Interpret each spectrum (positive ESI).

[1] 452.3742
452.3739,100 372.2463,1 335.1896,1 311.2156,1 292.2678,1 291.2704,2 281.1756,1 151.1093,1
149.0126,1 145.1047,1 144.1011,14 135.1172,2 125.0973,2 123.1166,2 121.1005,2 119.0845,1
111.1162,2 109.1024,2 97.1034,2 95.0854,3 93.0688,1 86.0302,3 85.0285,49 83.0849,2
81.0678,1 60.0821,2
Ion formula C27H50NO4+; adduct and structure open. A better scan would help confirm this. RT 7.7 min.
Fragment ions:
452.3739 C27H50NO4+ precursor
144.1011 C7H14NO2+
121.1005 C9H13+
95.0854 C7H11+
85.0285 C4H5O2+
83.0849 C6H11+

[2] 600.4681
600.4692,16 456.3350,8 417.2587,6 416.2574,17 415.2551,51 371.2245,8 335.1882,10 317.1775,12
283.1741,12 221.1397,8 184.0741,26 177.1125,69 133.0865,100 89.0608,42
[M+NH4]+ of C30H62O10; probably Polidocanol, CCCCCCCCCCCCOCCOCCOCCOCCOCCOCCOCCOCCOCCO or a near isomer. Likely class: Organooxygen compounds. RT 7.7 min.
Chance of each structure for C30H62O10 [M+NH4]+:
Polidocanol, CCCCCCCCCCCCOCCOCCOCCOCCOCCOCCOCCOCCOCCO (0.71)
not listed (0.29)
Fragment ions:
600.4692 C30H66NO10+ precursor
415.2551 C18H39O10+
283.1741 C12H27O7+
177.1125 C8H17O4+
133.0865 C6H13O3+

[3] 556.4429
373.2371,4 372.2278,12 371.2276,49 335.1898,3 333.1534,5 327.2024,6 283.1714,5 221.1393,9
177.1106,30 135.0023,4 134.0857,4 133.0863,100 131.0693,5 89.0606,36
[M+NH4]+ of C28H58O9; probably Octaethylene glycol monododecyl ether, CCCCCCCCCCCCOCCOCCOCCOCCOCCOCCOCCOCCO or a near isomer. Likely class: Organooxygen compounds. A better scan would help confirm this. RT 7.7 min.
Chance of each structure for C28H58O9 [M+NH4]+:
Octaethylene glycol monododecyl ether, CCCCCCCCCCCCOCCOCCOCCOCCOCCOCCOCCOCCO (0.70)
not listed (0.30)
Fragment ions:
371.2276 C16H35O9+
327.2024 C14H31O8+
221.1393 C10H21O5+
133.0863 C6H13O3+
131.0693 C6H11O3+
89.0606 C4H9O2+

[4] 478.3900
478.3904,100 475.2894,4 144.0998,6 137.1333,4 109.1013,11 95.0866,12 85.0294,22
Small ions: 137.1333 C10H17+, 109.1013 C8H13+. RT 7.9 min.

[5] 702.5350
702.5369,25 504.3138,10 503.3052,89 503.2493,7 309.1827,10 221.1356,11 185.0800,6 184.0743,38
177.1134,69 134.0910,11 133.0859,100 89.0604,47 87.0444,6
Small ions: 133.0859 C6H13O3+, 89.0604 C4H9O2+, 87.0444 C4H7O2+. RT 8.1 min.

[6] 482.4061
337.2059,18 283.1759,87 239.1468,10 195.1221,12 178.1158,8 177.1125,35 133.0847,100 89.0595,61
Ion C25H56NO7+, likely [M+NH4]+ of C25H52O7; structure open. Likely class: Organooxygen compounds. RT 8.2 min.
Chance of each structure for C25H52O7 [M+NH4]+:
CCCCCCCCCCCCCOCCOCCOCCOCCOCCOCCO (0.24)
CCCCCCCCCCCC(C)OCCOCCOCCOCCOCCOCCO (in silico) (0.08)
not listed (0.68)
Fragment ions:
283.1759 C12H27O7+
195.1221 C8H19O5+

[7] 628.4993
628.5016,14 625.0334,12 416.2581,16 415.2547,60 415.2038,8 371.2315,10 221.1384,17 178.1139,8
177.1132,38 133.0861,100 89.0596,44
Ion C32H70NO10+, likely [M+NH4]+ of C32H66O10; structure open. Likely class: Organooxygen compounds. RT 8.5 min.
Chance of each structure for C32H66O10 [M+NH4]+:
CCCCCCCCCCCCCCOCCOCCOCCOCCOCCOCCOCCOCCOCCO (0.29)
CCCCCCCCCCCCC(C)OCCOCCOCCOCCOCCOCCOCCOCCOCCO (in silico) (0.04)
not listed (0.67)
Fragment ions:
628.5016 C32H70NO10+ precursor
415.2547 C18H39O10+
221.1384 C10H21O5+
133.0861 C6H13O3+
89.0596 C4H9O2+

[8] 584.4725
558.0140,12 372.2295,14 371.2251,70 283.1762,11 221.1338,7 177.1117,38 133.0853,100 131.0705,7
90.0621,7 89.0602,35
Ion formula probably C30H66NO9+. Likely class: Organooxygen compounds. RT 8.5 min.
Chance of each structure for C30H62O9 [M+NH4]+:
CCCCCCCCCCCCCCOCCOCCOCCOCCOCCOCCOCCOCCO (0.47)
not listed (0.53)
Fragment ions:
283.1762 C12H27O7+
177.1117 C8H17O4+
133.0853 C6H13O3+
131.0705 C6H11O3+
89.0602 C4H9O2+

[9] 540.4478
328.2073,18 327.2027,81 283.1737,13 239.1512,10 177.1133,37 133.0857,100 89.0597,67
[M+NH4]+ of C28H58O8; a weak lead is CCCCCCCCCCCCCCOCCOCCOCCOCCOCCOCCOCCO or something close to it. Likely class: Organooxygen compounds. RT 8.5 min.
Chance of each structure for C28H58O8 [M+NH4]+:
CCCCCCCCCCCCCCOCCOCCOCCOCCOCCOCCOCCO (0.59)
not listed (0.41)
Fragment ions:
327.2027 C14H31O8+
239.1512 C13H21NO3+•

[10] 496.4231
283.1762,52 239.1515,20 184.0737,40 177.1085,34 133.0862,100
Small ions: 133.0862 C6H13O3+. RT 8.5 min.

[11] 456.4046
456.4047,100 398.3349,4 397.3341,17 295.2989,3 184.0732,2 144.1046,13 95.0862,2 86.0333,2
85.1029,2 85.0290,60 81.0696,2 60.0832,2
Ion formula probably C27H54NO4+. A better scan would help confirm this. RT 8.7 min.
Fragment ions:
456.4047 C27H54NO4+ precursor
295.2989 C20H39O+
85.0290 C4H5O2+

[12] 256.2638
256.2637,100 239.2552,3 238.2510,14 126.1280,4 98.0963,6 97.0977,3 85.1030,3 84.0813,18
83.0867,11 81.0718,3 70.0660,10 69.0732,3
Ion formula C16H34NO+; adduct and structure open. A better scan would help confirm this. RT 9.3 min.

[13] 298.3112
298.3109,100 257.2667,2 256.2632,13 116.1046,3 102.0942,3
Ion C19H40NO+, likely [M+H]+ of C19H39NO; structure open. A better scan would help confirm this. RT 9.3 min.
Fragment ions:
298.3109 C19H40NO+ precursor
256.2632 C16H34NO+ (C3H6 lost)

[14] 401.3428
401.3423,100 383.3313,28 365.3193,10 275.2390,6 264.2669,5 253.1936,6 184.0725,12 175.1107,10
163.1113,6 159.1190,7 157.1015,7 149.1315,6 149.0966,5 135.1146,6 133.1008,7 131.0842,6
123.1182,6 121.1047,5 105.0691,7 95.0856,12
Mass differences fit H2O to 383.3313. Small ions: 157.1015 C12H13+, 149.0966 C10H13O+, 133.1008 C10H13+, 95.0856 C7H11+. RT 9.4 min.

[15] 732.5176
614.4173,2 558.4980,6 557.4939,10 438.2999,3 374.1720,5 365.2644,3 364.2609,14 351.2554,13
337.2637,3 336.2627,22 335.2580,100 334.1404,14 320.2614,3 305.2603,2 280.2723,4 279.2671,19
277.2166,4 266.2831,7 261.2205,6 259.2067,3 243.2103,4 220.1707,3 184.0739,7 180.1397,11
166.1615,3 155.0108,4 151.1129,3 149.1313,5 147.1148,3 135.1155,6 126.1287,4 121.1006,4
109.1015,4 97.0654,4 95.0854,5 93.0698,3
Ion C39H75NO9P+, likely [M+H]+ of C39H74NO9P; structure open. RT 9.7 min.
Fragment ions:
557.4939 C37H65O3+
374.1720 C17H29NO6P+
364.2609 C18H39NO4P+
351.2554 C24H33NO+•
335.2580 C21H35O3+
334.1404 C14H25NO6P+
279.2671 C19H35O+
277.2166 C18H29O2+
266.2831 C18H36N+
261.2205 C18H29O+
243.2103 C18H27+
184.0739 C5H15NO4P+
126.1287 C8H16N+
97.0654 C6H9O+
95.0854 C7H11+

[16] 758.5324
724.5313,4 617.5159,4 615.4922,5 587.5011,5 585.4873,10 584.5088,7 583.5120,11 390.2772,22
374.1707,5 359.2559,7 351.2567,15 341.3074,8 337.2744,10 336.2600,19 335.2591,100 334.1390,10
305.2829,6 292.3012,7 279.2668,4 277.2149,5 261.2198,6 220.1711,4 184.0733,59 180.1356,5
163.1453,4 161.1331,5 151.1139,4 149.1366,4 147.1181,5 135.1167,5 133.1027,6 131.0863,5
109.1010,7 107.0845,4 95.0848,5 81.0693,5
Tentatively the lipid PS O-35:3 (C41H76NO9P, [M+H]+). RT 9.7 min.
Fragment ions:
615.4922 C39H68O3P+
587.5011 C38H67O4+
585.4873 C38H65O4+
390.2772 C20H41NO4P+
351.2567 C24H33NO+•
337.2744 C21H37O3+
335.2591 C21H35O3+
305.2829 C21H37O+
292.3012 C20H38N+
277.2149 C18H29O2+
184.0733 C5H15NO4P+
161.1331 C12H17+
135.1167 C10H15+
131.0863 C10H11+
109.1010 C8H13+
95.0848 C7H11+
81.0693 C6H9+

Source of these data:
Source given for the study: food metagenome
Instrument: maXis
Material: food
Method: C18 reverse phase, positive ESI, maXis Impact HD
Extract: ethanol-water
Project: GFOP - Food - Plate1-26;28
MassIVE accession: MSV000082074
